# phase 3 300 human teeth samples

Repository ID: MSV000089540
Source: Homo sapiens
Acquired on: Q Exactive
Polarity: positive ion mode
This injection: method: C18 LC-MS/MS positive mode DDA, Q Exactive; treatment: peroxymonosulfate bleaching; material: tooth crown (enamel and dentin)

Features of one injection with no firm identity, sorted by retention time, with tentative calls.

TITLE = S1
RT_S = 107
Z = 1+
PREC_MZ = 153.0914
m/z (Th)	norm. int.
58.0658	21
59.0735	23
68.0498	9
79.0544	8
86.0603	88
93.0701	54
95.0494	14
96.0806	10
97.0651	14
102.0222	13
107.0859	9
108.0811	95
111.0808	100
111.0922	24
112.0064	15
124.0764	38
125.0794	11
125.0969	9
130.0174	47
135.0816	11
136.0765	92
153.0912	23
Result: Likely formula C9H12O2 ([M+H]+, ion C9H13O2+).

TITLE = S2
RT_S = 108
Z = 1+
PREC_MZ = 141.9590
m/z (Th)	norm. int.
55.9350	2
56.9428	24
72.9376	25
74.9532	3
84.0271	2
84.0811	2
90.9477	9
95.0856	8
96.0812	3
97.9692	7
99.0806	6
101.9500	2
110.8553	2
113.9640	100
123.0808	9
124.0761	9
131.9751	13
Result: Reads as iron adduct ion (FeC3H4NO2+).

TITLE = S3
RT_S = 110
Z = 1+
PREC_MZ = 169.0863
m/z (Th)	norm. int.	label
55.0548	14	C4H7+
69.0703	19	C5H9+
70.0655	4
79.0547	4	C6H7+ (loss of C3H6O3)
83.0859	22	C6H11+ (loss of C3H2O3)
88.9528	5
93.0700	26	C7H9+ (loss of C2H4O3)
97.0650	21	C6H9O+ (loss of C3H4O2)
100.1124	16
107.0858	21	C8H11+ (loss of CH2O3)
109.0650	5	C7H9O+ (loss of C2H4O2)
110.0686	10
111.0444	16	C6H7O2+ (loss of C3H6O)
111.0807	100	C7H11O+ (loss of C2H2O2)
113.0597	4	C6H9O2+ (loss of C3H4O)
125.0603	5	C7H9O2+ (loss of C2H4O)
125.0965	77	C8H13O+ (loss of CO2)
126.0913	4
135.0444	6	C8H7O2+ (loss of CH6O)
152.1078	5
153.0912	22
154.0863	4
Result: Likely formula C9H12O3 ([M+H]+, ion C9H13O3+).

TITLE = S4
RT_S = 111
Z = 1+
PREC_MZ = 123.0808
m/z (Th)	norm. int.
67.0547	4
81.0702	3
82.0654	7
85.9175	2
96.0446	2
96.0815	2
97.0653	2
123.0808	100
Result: Ion formula C8H11O+; adduct and structure open. This scan alone may not settle the call.

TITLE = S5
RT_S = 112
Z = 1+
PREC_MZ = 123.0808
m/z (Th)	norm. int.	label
55.0182	2	C3H3O+ (loss of C5H8)
79.0544	2	C6H7+ (loss of C2H4O)
95.0857	4	C7H11+ (loss of CO)
123.0808	100
Result: Likely formula C8H10O ([M+H]+, ion C8H11O+).

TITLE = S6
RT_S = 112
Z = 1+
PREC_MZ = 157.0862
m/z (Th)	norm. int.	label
55.0548	8	C4H7+
57.0341	11	C3H5O+
69.0703	19	C5H9+ (loss of C3H4O3)
71.0861	13	C5H11+ (loss of C3H2O3)
72.0813	9
73.0652	8	C4H9O+ (loss of C4H4O2)
78.9971	14
83.0495	6	C5H7O+ (loss of C3H6O2)
85.0287	8	C4H5O2+ (loss of C4H8O)
86.0968	6
93.0700	11	C7H9+ (loss of CH2O2 + H2O)
95.0730	17
95.0854	12	C7H11+ (loss of CH2O3)
97.0079	18
97.0650	100	C6H9O+ (loss of C2H4O2)
99.0443	63	C5H7O2+ (loss of C3H6O)
99.0808	9	C6H11O+ (loss of C2H2O2)
106.9922	78
111.0808	36	C7H11O+ (loss of CH2O2)
125.0029	48
138.0552	8
139.0758	22	C8H11O2+ (loss of H2O)
Result: Likely formula C8H12O3 ([M+H]+, ion C8H13O3+).
Possible structures for C8H12O3 [M+H]+ (probability): octane-2,4,7-trione, CC(=O)CCC(=O)CC(C)=O 0.06; octane-2,5,6-trione, CCC(=O)C(=O)CCC(C)=O 0.04; something else 0.90

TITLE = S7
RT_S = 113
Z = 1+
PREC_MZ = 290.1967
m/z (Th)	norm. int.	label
70.0656	10
97.0651	5	C6H9O+
101.0600	22	C5H9O2+
109.0651	13	C7H9O+
111.0443	16	C6H7O2+
123.0808	7
123.1172	7	C9H15+
127.0760	40	C7H11O2+
129.0544	6	C6H9O3+
139.1124	20	C9H15O+
155.0709	6	C8H11O3+
167.1073	23
169.0862	100
185.1182	8	C10H17O3+
227.1278	22	C12H19O4+ (loss of C2H9NO)
237.1128	7
263.2660	5
Result: Tentative composition C14H28NO5+.

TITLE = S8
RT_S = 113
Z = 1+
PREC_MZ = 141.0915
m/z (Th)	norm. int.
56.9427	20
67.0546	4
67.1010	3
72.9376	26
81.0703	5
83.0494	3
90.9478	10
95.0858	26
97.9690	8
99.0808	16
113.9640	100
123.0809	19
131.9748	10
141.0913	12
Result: Likely formula C8H12O2 ([M+H]+, ion C8H13O2+). Much of the strong signal is not assigned to this ion.
